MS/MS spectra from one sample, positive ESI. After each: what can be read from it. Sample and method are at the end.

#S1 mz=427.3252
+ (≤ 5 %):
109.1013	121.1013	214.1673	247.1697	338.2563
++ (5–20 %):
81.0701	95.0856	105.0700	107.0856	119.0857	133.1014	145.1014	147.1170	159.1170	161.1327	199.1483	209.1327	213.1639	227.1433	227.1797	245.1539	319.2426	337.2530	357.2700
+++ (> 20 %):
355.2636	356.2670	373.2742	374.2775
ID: Tentatively Muricholic acid, CC(CCC(=O)O)C1CCC2C3C(O)C(O)C4CC(O)CCC4(C)C3CCC12C (C24H40O5, [M+NH4]+). Likely class: Steroids and steroid derivatives. What was isolated is the M+1 isotope of that ion. Estimated probability 0.68. Elutes at 245 s.

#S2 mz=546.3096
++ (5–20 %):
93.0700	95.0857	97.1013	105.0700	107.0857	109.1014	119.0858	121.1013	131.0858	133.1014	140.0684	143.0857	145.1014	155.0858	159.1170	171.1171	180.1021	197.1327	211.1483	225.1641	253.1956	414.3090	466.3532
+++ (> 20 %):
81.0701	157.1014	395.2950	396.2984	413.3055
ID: Likely formula C27H44O8S ([M+NH4]+, ion C27H48NO8S+). Elutes at 246 s.

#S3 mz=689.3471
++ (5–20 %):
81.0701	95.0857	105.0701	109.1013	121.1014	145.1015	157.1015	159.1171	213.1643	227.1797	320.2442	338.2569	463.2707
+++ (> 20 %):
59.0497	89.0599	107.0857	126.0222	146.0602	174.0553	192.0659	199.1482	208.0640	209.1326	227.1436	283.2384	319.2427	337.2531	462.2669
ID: Best ion formula, uncertain: C36H53N2O9S+. Estimated probability 0.59. Elutes at 246 s.
Peaks: m/z 462.2669 C26H40NO4S+; m/z 283.2384 C16H31N2O2+; m/z 227.1797 C17H23+; m/z 227.1436 C16H19O+; m/z 213.1643 C16H21+; m/z 208.0640 C7H14NO4S+; m/z 199.1482 C15H19+; m/z 192.0659 C10H10NO3+; m/z 174.0553 C10H8NO2+; m/z 159.1171 C12H15+; m/z 157.1015 C12H13+; m/z 146.0602 C9H8NO+; m/z 145.1015 C11H13+; m/z 126.0222 C2H8NO3S+; m/z 109.1013 C8H13+; m/z 107.0857 C8H11+; m/z 105.0701 C8H9+; m/z 95.0857 C7H11+; m/z 81.0701 C6H9+; m/z 59.0497 C3H7O+

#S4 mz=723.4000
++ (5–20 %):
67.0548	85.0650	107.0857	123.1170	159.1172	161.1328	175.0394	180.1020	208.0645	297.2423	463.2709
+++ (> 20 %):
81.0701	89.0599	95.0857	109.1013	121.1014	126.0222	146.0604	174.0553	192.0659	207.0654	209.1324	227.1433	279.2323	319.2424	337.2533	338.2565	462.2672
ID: Fragments with one fitting formula: 161.1328 C12H17+, 159.1172 C12H15+, 123.1170 C9H15+, 109.1013 C8H13+, 107.0857 C8H11+, 95.0857 C7H11+, 89.0599 C4H9O2+, 85.0650 C5H9O+, 81.0701 C6H9+, 67.0548 C5H7+. Elutes at 246 s.

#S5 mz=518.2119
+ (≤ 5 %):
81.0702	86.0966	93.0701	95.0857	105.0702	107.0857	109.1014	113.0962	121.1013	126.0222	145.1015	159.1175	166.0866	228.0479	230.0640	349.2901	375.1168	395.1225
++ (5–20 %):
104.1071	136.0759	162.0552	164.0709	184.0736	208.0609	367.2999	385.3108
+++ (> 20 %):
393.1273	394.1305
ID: Fragments with one fitting formula: 136.0759 C8H10NO+, 104.1071 C5H14NO+. Elutes at 247 s.

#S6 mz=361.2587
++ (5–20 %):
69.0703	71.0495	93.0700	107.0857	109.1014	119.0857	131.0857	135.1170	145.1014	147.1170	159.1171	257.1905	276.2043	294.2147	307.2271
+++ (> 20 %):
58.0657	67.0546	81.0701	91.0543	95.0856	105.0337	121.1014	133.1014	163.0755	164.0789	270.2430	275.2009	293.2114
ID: A weak lead: FA 18:1;O4 methyl ester, C19H36O6, [M+H]+. Estimated probability 0.57. Elutes at 248 s.
Peaks: m/z 307.2271 C19H31O3+; m/z 293.2114 C18H29O3+; m/z 275.2009 C18H27O2+; m/z 257.1905 C18H25O+; m/z 163.0755 C10H11O2+; m/z 159.1171 C12H15+; m/z 147.1170 C11H15+; m/z 145.1014 C11H13+; m/z 135.1170 C10H15+; m/z 133.1014 C10H13+; m/z 131.0857 C10H11+; m/z 119.0857 C9H11+; m/z 109.1014 C8H13+; m/z 107.0857 C8H11+; m/z 105.0337 C7H5O+; m/z 95.0856 C7H11+; m/z 93.0700 C7H9+; m/z 91.0543 C7H7+; m/z 81.0701 C6H9+; m/z 71.0495 C4H7O+; m/z 69.0703 C5H9+; m/z 67.0546 C5H7+

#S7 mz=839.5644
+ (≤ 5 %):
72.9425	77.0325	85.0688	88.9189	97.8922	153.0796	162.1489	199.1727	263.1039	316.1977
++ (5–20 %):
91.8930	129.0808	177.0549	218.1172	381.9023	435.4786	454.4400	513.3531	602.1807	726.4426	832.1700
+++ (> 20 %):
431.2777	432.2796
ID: Best ion formula, uncertain: C48H80NaO10+. This scan alone may not settle the call. Estimated probability 0.78. Elutes at 249 s.
Peaks: m/z 431.2777 C24H40NaO5+; m/z 263.1039 C16H16NaO2+; m/z 177.0549 C10H9O3+

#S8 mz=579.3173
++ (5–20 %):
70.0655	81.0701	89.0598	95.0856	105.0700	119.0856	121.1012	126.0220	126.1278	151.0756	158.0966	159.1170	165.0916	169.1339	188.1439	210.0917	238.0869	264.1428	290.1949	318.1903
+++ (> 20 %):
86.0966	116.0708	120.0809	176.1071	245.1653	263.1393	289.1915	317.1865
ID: Likely formula C32H42N4O6 ([M+H]+, ion C32H43N4O6+). Estimated probability 0.79. Elutes at 249 s.
Peaks: m/z 317.1865 C18H25N2O3+; m/z 289.1915 C17H25N2O2+; m/z 263.1393 C14H19N2O3+; m/z 245.1653 C15H21N2O+; m/z 238.0869 C15H12NO2+; m/z 210.0917 C14H12NO+; m/z 188.1439 C13H18N+; m/z 176.1071 C11H14NO+; m/z 169.1339 C9H17N2O+; m/z 165.0916 C10H13O2+; m/z 159.1170 C12H15+; m/z 158.0966 C11H12N+; m/z 151.0756 C9H11O2+; m/z 126.1278 C8H16N+; m/z 120.0809 C8H10N+; m/z 119.0856 C9H11+; m/z 116.0708 C5H10NO2+; m/z 105.0700 C8H9+; m/z 95.0856 C7H11+; m/z 86.0966 C5H12N+; m/z 81.0701 C6H9+; m/z 70.0655 C4H8N+

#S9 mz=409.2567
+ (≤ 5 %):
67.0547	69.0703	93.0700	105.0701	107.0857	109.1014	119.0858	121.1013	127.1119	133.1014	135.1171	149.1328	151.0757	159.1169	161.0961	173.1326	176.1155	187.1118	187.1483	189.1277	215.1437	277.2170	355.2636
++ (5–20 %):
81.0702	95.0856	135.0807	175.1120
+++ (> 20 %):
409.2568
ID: Likely formula C21H38O6 ([M+Na]+, ion C21H38NaO6+). Another ion of the same compound would help confirm this. Estimated probability 0.80. Elutes at 249 s.
Peaks: m/z 409.2568 precursor; m/z 277.2170 C18H29O2+; m/z 215.1437 C15H19O+; m/z 189.1277 C13H17O+; m/z 187.1483 C14H19+; m/z 187.1118 C13H15O+; m/z 175.1120 C12H15O+; m/z 173.1326 C13H17+; m/z 161.0961 C11H13O+; m/z 159.1169 C12H15+; m/z 151.0757 C9H11O2+; m/z 149.1328 C11H17+; m/z 135.1171 C10H15+; m/z 135.0807 C9H11O+; m/z 133.1014 C10H13+; m/z 127.1119 C8H15O+; m/z 119.0858 C9H11+; m/z 109.1014 C8H13+; m/z 107.0857 C8H11+; m/z 105.0701 C8H9+; m/z 95.0856 C7H11+; m/z 93.0700 C7H9+; m/z 81.0702 C6H9+; m/z 69.0703 C5H9+; m/z 67.0547 C5H7+

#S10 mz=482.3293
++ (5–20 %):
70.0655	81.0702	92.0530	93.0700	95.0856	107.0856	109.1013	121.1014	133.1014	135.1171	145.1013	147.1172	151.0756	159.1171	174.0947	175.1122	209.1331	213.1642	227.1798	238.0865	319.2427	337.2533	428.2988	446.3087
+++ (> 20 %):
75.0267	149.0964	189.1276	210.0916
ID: Best ion formula, uncertain: C27H48NO4S+. Likely class: Steroids and steroid derivatives. Estimated probability 0.71. Elutes at 251 s.
Peaks: m/z 446.3087 C27H44NO2S+; m/z 428.2988 C27H42NOS+; m/z 337.2533 C24H33O+; m/z 319.2427 C24H31+; m/z 227.1798 C17H23+; m/z 213.1642 C16H21+; m/z 210.0916 C14H12NO+; m/z 209.1331 C16H17+; m/z 189.1276 C13H17O+; m/z 175.1122 C12H15O+; m/z 174.0947 C8H16NOS+; m/z 159.1171 C12H15+; m/z 151.0756 C9H11O2+; m/z 149.0964 C10H13O+; m/z 147.1172 C11H15+; m/z 145.1013 C11H13+; m/z 135.1171 C10H15+; m/z 133.1014 C10H13+; m/z 109.1013 C8H13+; m/z 107.0856 C8H11+; m/z 95.0856 C7H11+; m/z 93.0700 C7H9+; m/z 92.0530 C3H10NS+; m/z 81.0702 C6H9+; m/z 75.0267 C3H7S+; m/z 70.0655 C4H8N+
Ranked candidates for C27H47NO4S [M+H]+: CSCCNC(=O)CCC(C)C1CCC2C3C(O)C(O)C4CC(O)CCC4(C)C3CCC12C 41%; CSCCNC(=O)CCC(C)C1CCC2C3C(O)CC4CC(O)CCC4(C)C3CC(O)C12C 19%; none of these 40%

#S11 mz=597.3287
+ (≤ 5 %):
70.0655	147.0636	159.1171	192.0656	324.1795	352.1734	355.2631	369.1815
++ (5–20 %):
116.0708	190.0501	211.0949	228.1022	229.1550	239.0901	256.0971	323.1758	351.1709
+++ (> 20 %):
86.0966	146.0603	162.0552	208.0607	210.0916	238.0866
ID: Best ion formula, uncertain: C32H45N4O7+. Another ion of the same compound would help confirm this. Estimated probability 0.81. Elutes at 251 s.
Peaks: m/z 351.1709 C21H23N2O3+; m/z 323.1758 C20H23N2O2+; m/z 256.0971 C15H14NO3+; m/z 238.0866 C15H12NO2+; m/z 229.1550 C11H21N2O3+; m/z 228.1022 C14H14NO2+; m/z 210.0916 C14H12NO+; m/z 208.0607 C10H10NO4+; m/z 190.0501 C10H8NO3+; m/z 162.0552 C9H8NO2+; m/z 146.0603 C9H8NO+; m/z 116.0708 C5H10NO2+; m/z 86.0966 C5H12N+

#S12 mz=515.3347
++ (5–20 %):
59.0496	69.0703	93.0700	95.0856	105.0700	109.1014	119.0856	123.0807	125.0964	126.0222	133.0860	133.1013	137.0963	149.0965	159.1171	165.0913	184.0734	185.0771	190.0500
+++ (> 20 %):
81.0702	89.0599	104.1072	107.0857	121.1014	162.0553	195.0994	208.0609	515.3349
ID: Fragments with one fitting formula: 165.0913 C10H13O2+, 159.1171 C12H15+, 149.0965 C10H13O+, 137.0963 C9H13O+, 133.1013 C10H13+, 133.0860 C6H13O3+, 125.0964 C8H13O+, 123.0807 C8H11O+, 119.0856 C9H11+, 109.1014 C8H13+, 107.0857 C8H11+, 105.0700 C8H9+, 104.1072 C5H14NO+, 95.0856 C7H11+, 93.0700 C7H9+, 89.0599 C4H9O2+, 81.0702 C6H9+, 69.0703 C5H9+, 59.0496 C3H7O+. Elutes at 252 s.

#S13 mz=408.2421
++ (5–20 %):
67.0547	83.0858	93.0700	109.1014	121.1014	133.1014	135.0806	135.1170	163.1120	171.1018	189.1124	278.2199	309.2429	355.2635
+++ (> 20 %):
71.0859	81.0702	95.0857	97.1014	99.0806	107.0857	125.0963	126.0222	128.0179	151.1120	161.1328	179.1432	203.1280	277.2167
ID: Best ion formula, uncertain: C19H38NO6S+. This scan alone may not settle the call. Estimated probability 0.78. Elutes at 252 s.
Peaks: m/z 309.2429 C19H33O3+; m/z 277.2167 C18H29O2+; m/z 203.1280 C10H19O4+; m/z 189.1124 C9H17O4+; m/z 179.1432 C12H19O+; m/z 171.1018 C9H15O3+; m/z 163.1120 C11H15O+; m/z 161.1328 C12H17+; m/z 151.1120 C10H15O+; m/z 135.1170 C10H15+; m/z 135.0806 C9H11O+; m/z 133.1014 C10H13+; m/z 125.0963 C8H13O+; m/z 109.1014 C8H13+; m/z 107.0857 C8H11+; m/z 99.0806 C6H11O+; m/z 97.1014 C7H13+; m/z 95.0857 C7H11+; m/z 93.0700 C7H9+; m/z 83.0858 C6H11+; m/z 81.0702 C6H9+; m/z 71.0859 C5H11+; m/z 67.0547 C5H7+

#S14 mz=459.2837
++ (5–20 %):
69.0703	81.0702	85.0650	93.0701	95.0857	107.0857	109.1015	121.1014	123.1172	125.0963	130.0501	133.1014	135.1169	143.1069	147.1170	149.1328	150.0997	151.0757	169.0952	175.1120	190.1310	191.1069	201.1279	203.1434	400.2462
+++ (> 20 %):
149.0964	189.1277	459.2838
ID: Fragments with one fitting formula: 151.0757 C9H11O2+, 149.1328 C11H17+, 149.0964 C10H13O+, 147.1170 C11H15+, 143.1069 C8H15O2+, 135.1169 C10H15+, 133.1014 C10H13+, 130.0501 C5H8NO3+, 125.0963 C8H13O+, 123.1172 C9H15+, 109.1015 C8H13+, 107.0857 C8H11+, 95.0857 C7H11+, 93.0701 C7H9+, 85.0650 C5H9O+, 81.0702 C6H9+, 69.0703 C5H9+. Tentative formulas, best first: C24H40N2NaO5+ (100% of fragment height). Elutes at 253 s.

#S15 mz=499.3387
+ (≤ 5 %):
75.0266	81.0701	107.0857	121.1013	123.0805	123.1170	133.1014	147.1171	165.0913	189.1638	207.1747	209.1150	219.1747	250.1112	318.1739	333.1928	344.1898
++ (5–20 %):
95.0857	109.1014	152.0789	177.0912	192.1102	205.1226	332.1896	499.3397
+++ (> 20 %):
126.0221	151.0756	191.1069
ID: Best ion formula, uncertain: C29H48NaO5+. Another ion of the same compound would help confirm this. Estimated probability 0.63. Elutes at 254 s.
Peaks: m/z 499.3397 precursor; m/z 207.1747 C14H23O+; m/z 205.1226 C13H17O2+; m/z 191.1069 C12H15O2+; m/z 177.0912 C11H13O2+; m/z 151.0756 C9H11O2+; m/z 109.1014 C8H13+; m/z 95.0857 C7H11+; m/z 81.0701 C6H9+

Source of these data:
Organism or sample type: Mus musculus
Mass spectrometer: Q Exactive
Run details: material: feces; method: C18 positive mode DDA Q Exactive
Data set: Maternal Infant Mouse Antibiotics
Keywords: antibiotics, milk
Repository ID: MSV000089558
